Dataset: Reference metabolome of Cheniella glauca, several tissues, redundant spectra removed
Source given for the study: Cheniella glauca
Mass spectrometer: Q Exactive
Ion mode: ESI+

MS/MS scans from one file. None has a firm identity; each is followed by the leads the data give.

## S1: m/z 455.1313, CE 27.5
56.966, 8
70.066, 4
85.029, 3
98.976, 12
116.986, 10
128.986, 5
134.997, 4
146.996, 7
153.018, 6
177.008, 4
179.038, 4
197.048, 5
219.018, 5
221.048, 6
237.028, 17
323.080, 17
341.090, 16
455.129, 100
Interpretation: Fragments with one fitting formula: 85.029 C4H5O2+. No confident formula. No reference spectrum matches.

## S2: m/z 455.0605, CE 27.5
79.018, 7 = C5H3O+
125.023, 5 = C6H5O3+
137.023, 5 = C7H5O3+
143.034, 9 = C6H7O4+
153.018, 100 = C7H5O4+
165.018, 3
201.055, 3
229.049, 7 = C13H9O4+
257.045, 4
285.039, 3
303.050, 86 = C15H11O7+
304.054, 2
309.037, 6
455.059, 32 = C22H15O11+ (precursor)
Interpretation: Tentatively O=C(Oc1cc(-c2oc3cc(O)cc(O)c3c(=O)c2O)ccc1O)c1cc(O)c(O)c(O)c1 or a related isomer (C22H14O11, [M+H]+). Estimated probability 0.51.
Ranked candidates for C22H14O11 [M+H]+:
- O=C(Oc1c(-c2ccc(O)c(O)c2)oc2cc(O)cc(O)c2c1=O)c1cc(O)c(O)c(O)c1, p=10%
- O=C(Oc1cc(-c2oc3cc(O)cc(O)c3c(=O)c2O)ccc1O)c1cc(O)c(O)c(O)c1, p=5%
- O=C(Oc1cc(O)c2c(=O)c(O)c(-c3ccc(O)c(O)c3)oc2c1)c1cc(O)c(O)c(O)c1, p=4%
- O=C(Oc1c(-c2ccc(O)c(O)c2)oc2cc(O)cc(O)c2c1=O)c1c(O)cc(O)cc1O, p=3%
- other, p=78%

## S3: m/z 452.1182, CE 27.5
81.070, 23 = C6H9+
85.029, 21 = C4H5O2+
97.029, 22 = C5H5O2+
109.029, 16 = C6H5O2+
127.039, 34 = C6H7O3+
137.060, 19 = C8H9O2+
143.035, 15 = C6H7O4+
151.038, 19 = C8H7O3+
153.018, 100 = C7H5O4+
173.080, 21 = C8H13O4+
179.033, 15 = C9H7O4+
181.050, 41 = C9H9O4+
194.045, 16 = C9H8NO4+
195.049, 15 = C6H11O7+
196.024, 13 = C8H6NO5+
197.008, 12 = C8H5O6+
385.815, 13
452.112, 14
Interpretation: Ion formula probably C20H22NO11+. Estimated probability 0.61.

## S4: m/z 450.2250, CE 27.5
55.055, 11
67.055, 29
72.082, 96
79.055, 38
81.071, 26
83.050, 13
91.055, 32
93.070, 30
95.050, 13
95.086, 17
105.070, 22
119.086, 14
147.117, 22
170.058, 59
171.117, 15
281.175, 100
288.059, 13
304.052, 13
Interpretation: Fragments with one fitting formula: 171.117 C13H15+, 147.117 C11H15+, 119.086 C9H11+, 105.070 C8H9+. No confident formula. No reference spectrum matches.

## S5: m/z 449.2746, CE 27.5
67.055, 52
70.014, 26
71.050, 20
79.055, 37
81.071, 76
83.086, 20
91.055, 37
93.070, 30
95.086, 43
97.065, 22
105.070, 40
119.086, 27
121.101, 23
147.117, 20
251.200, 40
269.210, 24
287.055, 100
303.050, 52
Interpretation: Mass differences fit C6H12O6 to 269.210. Fragments with one fitting formula: 147.117 C11H15+, 121.101 C9H13+, 119.086 C9H11+, 105.070 C8H9+, 91.055 C7H7+. Often a marker: 91.055 (benzyl or tropylium); isomers are possible. No confident formula. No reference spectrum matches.

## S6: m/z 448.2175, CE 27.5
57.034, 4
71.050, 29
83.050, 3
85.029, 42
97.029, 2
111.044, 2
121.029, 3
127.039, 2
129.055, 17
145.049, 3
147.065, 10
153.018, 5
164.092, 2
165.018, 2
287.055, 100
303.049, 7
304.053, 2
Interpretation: Ion formula probably C20H34NO10+. This spectrum alone may not be enough to confirm it. Much of the strong signal is not assigned to this ion.

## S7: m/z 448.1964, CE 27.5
58.066, 8 = C3H8N+
60.045, 7 = C2H6NO+
70.066, 9 = C4H8N+
85.029, 7 = C4H5O2+
85.066, 4 = C5H9O+
89.039, 8 = C7H5+
102.092, 6 = C5H12NO+
117.034, 22 = C8H5O+
145.028, 56 = C9H5O2+
149.060, 8 = C9H9O2+
153.018, 7 = C7H5O4+
165.091, 4 = C10H13O2+
177.055, 83 = C10H9O3+
179.070, 5 = C10H11O3+
212.128, 5 = C11H18NO3+
268.154, 11 = C14H22NO4+
286.165, 14 = C14H24NO5+
287.055, 100 = C15H11O6+
Interpretation: Likely formula C23H29NO8 ([M+H]+, ion C23H30NO8+). Estimated probability 0.83.

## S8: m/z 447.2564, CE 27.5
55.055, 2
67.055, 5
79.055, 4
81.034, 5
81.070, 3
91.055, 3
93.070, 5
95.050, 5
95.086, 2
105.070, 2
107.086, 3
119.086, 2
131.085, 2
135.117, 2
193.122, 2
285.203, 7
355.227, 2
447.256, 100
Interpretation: Mass differences fit C6H10O5 to 285.203. Fragments with one fitting formula: 135.117 C10H15+, 131.085 C10H11+, 119.086 C9H11+, 107.086 C8H11+, 105.070 C8H9+, 95.086 C7H11+, 95.050 C6H7O+, 91.055 C7H7+. Often a marker: 91.055 (benzyl or tropylium); isomers are possible. No confident formula. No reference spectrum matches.

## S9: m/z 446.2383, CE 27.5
69.034, 25 = C4H5O+
71.050, 28 = C4H7O+
85.029, 63 = C4H5O2+
93.070, 16 = C7H9+
119.086, 16 = C9H11+
121.065, 20 = C8H9O+
138.091, 100 = C8H12NO+
148.076, 16 = C9H10NO+
174.091, 23 = C11H12NO+
193.122, 38 = C12H17O2+
205.122, 20 = C13H17O2+
218.153, 22 = C14H20NO+
223.132, 28 = C13H19O3+
248.164, 24 = C15H22NO2+
266.139, 19 = C14H20NO4+
284.149, 24 = C14H22NO5+
300.143, 22 = C14H22NO6+
372.167, 18
Interpretation: Ion formula probably C21H36NO9+. Estimated probability 0.81.

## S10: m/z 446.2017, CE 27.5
57.034, 14 = C3H5O+
69.034, 28 = C4H5O+
81.034, 14 = C5H5O+
83.050, 14 = C5H7O+
85.029, 46 = C4H5O2+
85.065, 18 = C5H9O+
86.097, 17
91.054, 32 = C7H7+
97.029, 27 = C5H5O2+
103.039, 14 = C4H7O3+
134.096, 13
149.060, 13 = C9H9O2+
154.062, 16 = C8H10O3+•
167.070, 100 = C9H11O3+
182.094, 54 = C10H14O3+•
210.089, 70 = C11H14O4+•
284.149, 39 = C14H22NO5+
446.203, 27 = C20H32NO10+ (precursor)
Interpretation: Ion formula probably C20H32NO10+. Estimated probability 0.79.

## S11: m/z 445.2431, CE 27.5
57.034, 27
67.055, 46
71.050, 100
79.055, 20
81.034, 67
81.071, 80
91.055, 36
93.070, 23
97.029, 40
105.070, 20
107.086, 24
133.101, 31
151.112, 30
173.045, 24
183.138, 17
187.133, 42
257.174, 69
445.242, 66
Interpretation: Fragments with one fitting formula: 173.045 C7H9O5+, 151.112 C10H15O+, 133.101 C10H13+, 105.070 C8H9+, 79.055 C6H7+. No confident formula. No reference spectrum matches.

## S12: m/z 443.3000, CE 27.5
55.055, 63 = C4H7+
57.034, 23 = C3H5O+
57.071, 31 = C4H9+
67.055, 43 = C5H7+
69.071, 82 = C5H9+
81.071, 49 = C6H9+
83.086, 51 = C6H11+
87.008, 31 = C3H3O3+
93.070, 29 = C7H9+
95.086, 57 = C7H11+
97.102, 40 = C7H13+
107.086, 25 = C8H11+
109.102, 26 = C8H13+
121.101, 23 = C9H13+
247.242, 30 = C18H31+
265.252, 100 = C18H33O+
283.263, 60 = C18H35O2+
443.297, 42 = C24H43O7+ (precursor)
Interpretation: Ion formula probably C24H43O7+. Estimated probability 0.60.

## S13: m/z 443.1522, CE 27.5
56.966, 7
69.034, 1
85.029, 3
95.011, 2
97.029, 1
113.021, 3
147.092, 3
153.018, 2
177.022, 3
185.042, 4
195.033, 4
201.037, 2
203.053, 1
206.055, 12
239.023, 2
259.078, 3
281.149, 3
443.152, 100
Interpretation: Fragments with one fitting formula: 153.018 C7H5O4+, 147.092 C9H11N2+, 97.029 C5H5O2+. No confident formula. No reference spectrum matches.

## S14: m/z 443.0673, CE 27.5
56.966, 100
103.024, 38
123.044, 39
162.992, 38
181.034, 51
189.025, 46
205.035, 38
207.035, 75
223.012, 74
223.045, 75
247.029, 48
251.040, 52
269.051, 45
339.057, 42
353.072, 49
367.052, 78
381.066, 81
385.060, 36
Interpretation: Fragments with one fitting formula: 123.044 C7H7O2+. No confident formula. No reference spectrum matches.

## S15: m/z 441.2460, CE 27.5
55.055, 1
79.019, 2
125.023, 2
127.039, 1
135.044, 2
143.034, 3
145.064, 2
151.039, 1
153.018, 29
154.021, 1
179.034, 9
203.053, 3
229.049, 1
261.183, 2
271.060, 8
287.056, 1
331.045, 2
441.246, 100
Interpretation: Fragments with one fitting formula: 143.034 C6H7O4+, 127.039 C6H7O3+, 125.023 C6H5O3+. Formula candidates: C21H38NaO8+ (63% of fragment height). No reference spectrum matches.

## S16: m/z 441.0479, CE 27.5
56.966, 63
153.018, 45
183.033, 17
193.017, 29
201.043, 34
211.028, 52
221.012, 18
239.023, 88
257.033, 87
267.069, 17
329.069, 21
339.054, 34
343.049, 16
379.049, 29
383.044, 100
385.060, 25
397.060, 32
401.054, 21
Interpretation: Formula candidates: C18H17O11S+ (89% of fragment height). Assuming C18H17O11S+: fragment formulas: 397.060 C17H17O9S+, 385.060 C16H17O9S+, 383.044 C16H15O9S+, 379.049 C17H15O8S+, 343.049 C14H15O8S+, 339.054 C15H15O7S+, 239.023 C7H11O7S+, 221.012 C7H9O6S+, 211.028 C6H11O6S+, 193.017 C6H9O5S+, 153.018 C7H5O4+. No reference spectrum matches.

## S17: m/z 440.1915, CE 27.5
57.034, 5 = C3H5O+
79.055, 9 = C6H7+
91.055, 14 = C7H7+
93.070, 74 = C7H9+
95.050, 9 = C6H7O+
95.086, 4 = C7H11+
105.070, 9 = C8H9+
107.050, 9 = C7H7O+
107.086, 3
119.049, 5 = C8H7O+
121.101, 100 = C9H13+
147.044, 10 = C9H7O2+
149.096, 21 = C10H13O+
153.018, 23 = C7H5O4+
179.034, 7 = C9H7O4+
193.049, 3
271.060, 7
315.158, 4
Interpretation: Ion formula probably C21H30NO9+. Estimated probability 0.59.

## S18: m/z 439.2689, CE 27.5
55.055, 15 = C4H7+
67.055, 100 = C5H7+
79.055, 15 = C6H7+
81.034, 30 = C5H5O+
81.071, 31 = C6H9+
83.086, 15 = C6H11+
85.029, 16 = C4H5O2+
91.055, 22 = C7H7+
93.070, 11 = C7H9+
95.050, 13 = C6H7O+
95.086, 11 = C7H11+
105.070, 11 = C8H9+
109.101, 65 = C8H13+
119.086, 14 = C9H11+
173.117, 19 = C9H17O3+
193.122, 32 = C12H17O2+
211.133, 35 = C12H19O3+
439.268, 56 = C24H39O7+ (precursor)
Interpretation: Likely formula C24H38O7 ([M+H]+, ion C24H39O7+). Estimated probability 0.75.

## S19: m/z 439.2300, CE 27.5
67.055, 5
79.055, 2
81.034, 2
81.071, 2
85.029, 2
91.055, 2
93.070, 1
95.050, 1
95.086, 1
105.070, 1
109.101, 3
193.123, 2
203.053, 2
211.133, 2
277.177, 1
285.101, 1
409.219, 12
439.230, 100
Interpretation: Mass differences fit CH2O to 409.219, C6H10O5 to 277.177. Fragments with one fitting formula: 109.101 C8H13+, 105.070 C8H9+, 95.050 C6H7O+, 93.070 C7H9+. No confident formula. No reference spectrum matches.

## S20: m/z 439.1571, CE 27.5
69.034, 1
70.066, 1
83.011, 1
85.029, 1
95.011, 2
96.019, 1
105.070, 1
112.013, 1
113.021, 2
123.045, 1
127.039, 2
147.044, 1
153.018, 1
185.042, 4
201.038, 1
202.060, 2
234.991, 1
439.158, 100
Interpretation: Fragments with one fitting formula: 153.018 C7H5O4+, 127.039 C6H7O3+, 105.070 C8H9+, 70.066 C4H8N+. Often a marker: 70.066 (proline immonium); isomers are possible. No confident formula. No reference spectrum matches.

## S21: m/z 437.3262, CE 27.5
55.055, 31 = C4H7+
67.055, 52 = C5H7+
69.071, 36 = C5H9+
81.034, 44 = C5H5O+
81.071, 100 = C6H9+
83.086, 26 = C6H11+
85.029, 48 = C4H5O2+
91.055, 27 = C7H7+
93.070, 42 = C7H9+
95.086, 84 = C7H11+
97.029, 32 = C5H5O2+
105.070, 32 = C8H9+
107.086, 37 = C8H11+
109.102, 58 = C8H13+
119.086, 29 = C9H11+
123.117, 28 = C9H15+
269.124, 51
285.102, 48
Interpretation: Ion formula probably C26H45O5+. Estimated probability 0.89.
Ranked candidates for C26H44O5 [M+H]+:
- Xestin A, CC=CC=CCCCCCCCCCCCCCC1(OC)C=CC(CC(=O)OC)OO1, p=10%
- stolonic acid B, CCCCC=CC=CCCCCCCCCC1CCC(C2CCC(CC(=O)O)OO2)O1, p=7%
- other, p=83%

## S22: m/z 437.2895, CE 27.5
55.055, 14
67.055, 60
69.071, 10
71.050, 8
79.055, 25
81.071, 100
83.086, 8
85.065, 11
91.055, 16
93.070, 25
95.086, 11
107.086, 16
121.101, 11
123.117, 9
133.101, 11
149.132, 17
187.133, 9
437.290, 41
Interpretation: Fragments with one fitting formula: 149.132 C11H17+, 133.101 C10H13+, 123.117 C9H15+, 121.101 C9H13+, 107.086 C8H11+, 95.086 C7H11+. No confident formula. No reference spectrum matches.

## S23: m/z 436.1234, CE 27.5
89.039, 5 = C7H5+
117.034, 6 = C8H5O+
135.044, 15 = C8H7O2+
145.028, 11 = C9H5O2+
163.039, 100 = C9H7O3+
164.042, 2
288.058, 6
289.060, 6
290.063, 10
304.054, 3
329.102, 5 = C18H17O6+
419.096, 3
Interpretation: Ion formula probably C20H22NO10+. Estimated probability 0.79.

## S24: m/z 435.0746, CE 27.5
85.029, 2 = C4H5O2+
98.976, 2
119.019, 5
133.035, 3
143.019, 2 = C2H7O7+
161.030, 4
187.009, 2 = C3H7O9+
189.025, 2 = C3H9O9+
212.029, 2
217.020, 2
229.032, 17 = C7H10NaO7+
251.024, 2 = C4H11O12+
285.059, 2 = C10H14NaO8+
307.051, 2 = C7H15O13+
361.026, 2
375.053, 15 = C12H16NaO12+ loss of C2H4O2
417.064, 3 = C14H18NaO13+ loss of H2O
435.074, 100 = C14H20NaO14+ (precursor)
Interpretation: Ion formula probably C14H20NaO14+. Estimated probability 0.59.

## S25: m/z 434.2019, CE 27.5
57.034, 9 = C3H5O+
69.034, 3
69.938, 4
71.050, 70 = C4H7O+
73.029, 2
75.045, 4
83.050, 8 = C5H7O+
85.029, 100 = C4H5O2+
91.055, 22 = C7H7+
97.029, 7 = C5H5O2+
111.044, 6 = C6H7O2+
127.039, 4
129.055, 42 = C6H9O3+
145.050, 2
147.065, 22 = C6H11O4+
153.018, 8 = C7H5O4+
164.092, 5 = C6H14NO4+
177.055, 3
Interpretation: Tentatively CC1OC(OC2C(OCc3ccccc3)OC(CO)C(O)C2O)C(O)C(O)C1O or a related isomer (C19H28O10, [M+NH4]+). Class: Organooxygen compounds. Estimated probability 0.52.
Ranked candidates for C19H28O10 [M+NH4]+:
- hydrangeifolin I, CC1OC(OCC2OC(OCc3ccccc3)C(O)C(O)C2O)C(O)C(O)C1O, p=15%
- CC1OC(OC2C(OCc3ccccc3)OC(CO)C(O)C2O)C(O)C(O)C1O, p=12%
- other, p=73%
